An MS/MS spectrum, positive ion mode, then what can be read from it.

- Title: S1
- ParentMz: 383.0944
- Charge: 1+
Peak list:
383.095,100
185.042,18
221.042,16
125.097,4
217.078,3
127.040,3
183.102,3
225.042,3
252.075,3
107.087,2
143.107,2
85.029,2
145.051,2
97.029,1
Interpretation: Likely Benzoic acid + 1O, 2MeO, O-Hex, COc1cc(C(=O)OC2OC(CO)C(O)C(O)C2O)cc(OC)c1O or a close isomer (C15H20O10, [M+Na]+). RT 58 s.
Peak formulas, by exact mass: 383.095: precursor; 221.042: C9H10NaO5+; 185.042: C6H10NaO5+; 183.102: C10H15O3+; 143.107: C8H15O2+; 97.029: C5H5O2+

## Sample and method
Species named by the depositors: Bike
Mass spectrometer: Q Exactive
Preparation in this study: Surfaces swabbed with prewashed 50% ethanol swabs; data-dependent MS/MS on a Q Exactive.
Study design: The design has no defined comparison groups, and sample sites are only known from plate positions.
This injection: material: swab of bike, helmet or lock surface; extract: 50% ethanol swab; setting: bike and helmet surfaces
Title: Wide MS Course Human Habitat Group 1
